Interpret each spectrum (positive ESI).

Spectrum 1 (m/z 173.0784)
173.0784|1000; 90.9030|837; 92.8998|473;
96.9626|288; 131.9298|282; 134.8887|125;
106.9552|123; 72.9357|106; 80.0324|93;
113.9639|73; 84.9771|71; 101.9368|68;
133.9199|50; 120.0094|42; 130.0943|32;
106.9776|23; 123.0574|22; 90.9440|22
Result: Likely inorganic or metal-containing ion. Observed at 2.7 min.

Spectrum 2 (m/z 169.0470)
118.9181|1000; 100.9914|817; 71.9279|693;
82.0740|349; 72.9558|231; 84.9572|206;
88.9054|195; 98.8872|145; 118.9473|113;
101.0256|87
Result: Ion formula probably C6H10NaO4+. A better scan would help confirm this. Some main peaks are unassigned, so the spectrum may be mixed. Observed at 2.7 min.

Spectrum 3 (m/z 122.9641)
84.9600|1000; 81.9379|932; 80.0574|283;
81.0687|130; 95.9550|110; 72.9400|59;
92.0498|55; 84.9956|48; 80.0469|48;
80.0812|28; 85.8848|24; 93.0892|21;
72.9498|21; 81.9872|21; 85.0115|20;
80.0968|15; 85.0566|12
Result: Likely inorganic or metal-containing ion. Observed at 2.7 min.

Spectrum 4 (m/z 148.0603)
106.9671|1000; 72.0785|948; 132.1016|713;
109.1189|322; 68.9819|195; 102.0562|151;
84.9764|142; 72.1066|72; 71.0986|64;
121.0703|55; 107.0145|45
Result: Ion formula probably C5H10NO4+. Some main peaks are unassigned, so the spectrum may be mixed. Observed at 2.7 min.

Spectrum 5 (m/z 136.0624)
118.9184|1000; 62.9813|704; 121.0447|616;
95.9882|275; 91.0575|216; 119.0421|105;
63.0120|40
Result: Ion formula probably C5H6N5+. A better scan would help confirm this. Some main peaks are unassigned, so the spectrum may be mixed. Observed at 2.7 min.

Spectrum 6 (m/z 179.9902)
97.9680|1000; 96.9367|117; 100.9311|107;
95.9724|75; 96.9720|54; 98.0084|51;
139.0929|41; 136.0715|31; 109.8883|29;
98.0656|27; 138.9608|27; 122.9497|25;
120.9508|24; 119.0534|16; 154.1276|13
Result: Likely inorganic or metal-containing ion. Observed at 2.7 min.

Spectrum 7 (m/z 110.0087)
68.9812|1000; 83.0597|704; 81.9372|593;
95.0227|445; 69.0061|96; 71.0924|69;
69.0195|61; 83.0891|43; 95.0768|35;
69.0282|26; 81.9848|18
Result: Likely inorganic or metal-containing ion. A better scan would help confirm this. Observed at 2.8 min.

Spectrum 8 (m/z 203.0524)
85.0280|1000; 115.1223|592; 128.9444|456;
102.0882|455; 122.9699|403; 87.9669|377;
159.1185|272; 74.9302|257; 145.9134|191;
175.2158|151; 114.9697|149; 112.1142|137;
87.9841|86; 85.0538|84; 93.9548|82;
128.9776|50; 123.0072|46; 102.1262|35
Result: Not annotated. Observed at 2.8 min.

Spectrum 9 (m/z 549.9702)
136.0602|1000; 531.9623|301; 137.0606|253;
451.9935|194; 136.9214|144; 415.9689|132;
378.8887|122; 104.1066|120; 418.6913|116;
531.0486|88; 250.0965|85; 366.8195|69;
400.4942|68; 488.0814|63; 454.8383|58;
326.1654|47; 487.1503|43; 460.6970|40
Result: Precursor loses H3PO4 to 451.9935. Fragments with one fitting formula: 104.1066 C5H14NO+. Observed at 2.8 min.

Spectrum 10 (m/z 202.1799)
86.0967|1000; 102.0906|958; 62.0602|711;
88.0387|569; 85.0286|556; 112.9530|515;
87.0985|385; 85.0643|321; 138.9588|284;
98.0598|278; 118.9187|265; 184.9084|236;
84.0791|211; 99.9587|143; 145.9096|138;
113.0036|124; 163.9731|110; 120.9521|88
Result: C11H24NO2+; most likely C11H23NO2 as [M+H]+. No structure assigned. Observed at 2.8 min.
Ranked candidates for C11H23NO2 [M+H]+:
- 4-Hydroxy-1-(2-hydroxyethyl)-2,2,6,6-tetramethylpiperidine, CC1(C)CC(O)CC(C)(C)N1CCO (0.41)
- not listed (0.59)
Peak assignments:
- 102.0906 = C5H12NO+
- 98.0598 = C5H8NO+
- 88.0387 = C3H6NO2+
- 86.0967 = C5H12N+
- 85.0643 = C5H9O+
- 85.0286 = C4H5O2+
- 62.0602 = C2H8NO+

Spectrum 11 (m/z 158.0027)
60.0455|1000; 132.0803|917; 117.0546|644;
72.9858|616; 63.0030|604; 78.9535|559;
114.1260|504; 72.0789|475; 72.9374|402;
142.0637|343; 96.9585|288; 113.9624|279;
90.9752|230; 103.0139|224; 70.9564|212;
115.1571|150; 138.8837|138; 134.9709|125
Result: Likely inorganic or metal-containing ion. A better scan would help confirm this. Observed at 2.8 min.

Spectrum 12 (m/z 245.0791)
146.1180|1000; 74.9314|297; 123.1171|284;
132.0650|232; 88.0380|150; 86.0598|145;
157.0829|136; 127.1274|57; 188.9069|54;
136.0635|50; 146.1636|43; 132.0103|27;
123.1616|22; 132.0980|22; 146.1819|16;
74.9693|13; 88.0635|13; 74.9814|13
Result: Fragments with one fitting formula: 86.0598 C4H8NO+. Observed at 2.8 min.

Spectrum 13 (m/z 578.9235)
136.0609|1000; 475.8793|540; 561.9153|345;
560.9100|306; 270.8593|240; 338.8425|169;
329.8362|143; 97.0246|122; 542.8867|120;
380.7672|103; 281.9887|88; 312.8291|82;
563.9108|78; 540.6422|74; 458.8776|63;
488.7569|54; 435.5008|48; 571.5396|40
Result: Likely inorganic or metal-containing ion. Observed at 2.8 min.

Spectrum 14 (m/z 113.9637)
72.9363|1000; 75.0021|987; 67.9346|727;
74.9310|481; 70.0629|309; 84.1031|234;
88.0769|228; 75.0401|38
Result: Likely inorganic or metal-containing ion. Observed at 2.8 min.

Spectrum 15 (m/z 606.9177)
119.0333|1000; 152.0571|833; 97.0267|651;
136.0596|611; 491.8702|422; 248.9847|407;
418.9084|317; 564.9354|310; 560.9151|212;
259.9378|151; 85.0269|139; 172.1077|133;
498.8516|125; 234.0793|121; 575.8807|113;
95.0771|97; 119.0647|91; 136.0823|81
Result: Precursor loses CH2O2 to 560.9151. Fragments with one fitting formula: 172.1077 C7H14N3O2+. Observed at 2.9 min.

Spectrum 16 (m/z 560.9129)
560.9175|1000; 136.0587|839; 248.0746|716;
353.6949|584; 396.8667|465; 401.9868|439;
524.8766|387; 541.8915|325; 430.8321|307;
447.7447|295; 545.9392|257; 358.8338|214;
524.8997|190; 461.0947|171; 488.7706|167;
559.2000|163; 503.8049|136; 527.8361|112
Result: Likely inorganic or metal-containing ion. Observed at 2.9 min.

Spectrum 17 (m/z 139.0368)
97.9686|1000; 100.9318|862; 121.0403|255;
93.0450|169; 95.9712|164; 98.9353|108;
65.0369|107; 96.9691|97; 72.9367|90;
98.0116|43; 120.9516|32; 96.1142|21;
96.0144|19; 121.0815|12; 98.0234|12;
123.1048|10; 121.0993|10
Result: Precursor loses C2H2O3 to 65.0369. Fragments with one fitting formula: 93.0450 C5H5N2+. Observed at 2.9 min.

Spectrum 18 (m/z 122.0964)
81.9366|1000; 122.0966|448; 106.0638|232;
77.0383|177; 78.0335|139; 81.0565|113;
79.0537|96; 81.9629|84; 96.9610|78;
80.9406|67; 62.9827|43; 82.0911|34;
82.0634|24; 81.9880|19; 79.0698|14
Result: Ion formula probably C8H12N+. Observed at 2.9 min.

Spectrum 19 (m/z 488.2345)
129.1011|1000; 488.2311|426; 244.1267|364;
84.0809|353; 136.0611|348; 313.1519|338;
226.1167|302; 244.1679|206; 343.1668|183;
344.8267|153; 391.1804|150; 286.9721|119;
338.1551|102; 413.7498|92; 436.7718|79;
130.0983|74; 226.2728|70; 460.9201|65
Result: C20H34N5O9+; most likely C20H33N5O9 as [M+H]+. No structure assigned. Observed at 2.9 min.
Ranked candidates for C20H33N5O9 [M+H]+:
- Ac-SDKP, CC(=O)NC(CO)C(=O)NC(CC(=O)O)C(=O)NC(CCCCN)C(=O)N1CCCC1C(=O)O (0.46)
- CC=C(NC(=O)C(CCCCN)NC(=O)C(CC(=O)O)NC(=O)C(CO)NC(C)=O)C(=O)OC (in silico) (0.03)
- not listed (0.51)
Peak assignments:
- 488.2311 = precursor
- 391.1804 = C15H27N4O8+ (loss of C5H7NO)
- 343.1668 = C19H23N2O4+
- 338.1551 = C12H24N3O8+
- 130.0983 = C5H12N3O+
- 84.0809 = C5H10N+

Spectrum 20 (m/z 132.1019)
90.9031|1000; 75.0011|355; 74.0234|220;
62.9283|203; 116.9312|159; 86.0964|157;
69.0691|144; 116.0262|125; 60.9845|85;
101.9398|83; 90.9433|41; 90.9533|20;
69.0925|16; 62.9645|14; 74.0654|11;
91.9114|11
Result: C6H14NO2+; most likely C6H13NO2 as [M+H]+. No structure assigned. Some main peaks are unassigned, so the spectrum may be mixed. Observed at 2.9 min.

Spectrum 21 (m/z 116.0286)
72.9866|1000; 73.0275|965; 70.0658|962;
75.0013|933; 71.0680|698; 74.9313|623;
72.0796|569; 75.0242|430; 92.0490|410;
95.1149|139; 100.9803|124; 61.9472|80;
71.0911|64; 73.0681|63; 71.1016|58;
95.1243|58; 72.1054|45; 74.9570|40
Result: Not annotated. Observed at 3.0 min.

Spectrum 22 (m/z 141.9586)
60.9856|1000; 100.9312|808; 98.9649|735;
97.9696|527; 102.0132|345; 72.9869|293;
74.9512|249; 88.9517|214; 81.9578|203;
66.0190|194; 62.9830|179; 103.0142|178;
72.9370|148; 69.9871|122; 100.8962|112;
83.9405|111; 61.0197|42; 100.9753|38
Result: Likely inorganic or metal-containing ion. Observed at 3.0 min.

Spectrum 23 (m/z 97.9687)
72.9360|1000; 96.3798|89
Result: Likely inorganic or metal-containing ion. A better scan would help confirm this. Observed at 3.1 min.

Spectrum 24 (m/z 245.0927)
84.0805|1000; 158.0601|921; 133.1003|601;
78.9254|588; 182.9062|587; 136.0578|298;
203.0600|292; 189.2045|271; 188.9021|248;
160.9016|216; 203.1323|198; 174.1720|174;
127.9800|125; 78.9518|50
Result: Fragments with one fitting formula: 133.1003 C10H13+. Candidate ion formulas, none certain: C13H13N2O3+, score 0.27. Observed at 3.1 min.

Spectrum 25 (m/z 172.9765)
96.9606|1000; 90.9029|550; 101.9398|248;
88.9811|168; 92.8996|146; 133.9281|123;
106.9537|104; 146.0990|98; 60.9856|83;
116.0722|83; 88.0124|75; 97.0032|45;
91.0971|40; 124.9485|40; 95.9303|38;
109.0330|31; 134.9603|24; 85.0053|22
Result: Likely inorganic or metal-containing ion. A better scan would help confirm this. Observed at 3.1 min.

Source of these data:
Sample origin: Homo sapiens
MS platform: 6540 Q-TOF LC/MS
This injection: time: 16 h; treatment: IL-12/IL-18 plus anti-CD3/CD28; material: MAIT cells (CD161+ TCR Va7.2+), intracellular extract
Study: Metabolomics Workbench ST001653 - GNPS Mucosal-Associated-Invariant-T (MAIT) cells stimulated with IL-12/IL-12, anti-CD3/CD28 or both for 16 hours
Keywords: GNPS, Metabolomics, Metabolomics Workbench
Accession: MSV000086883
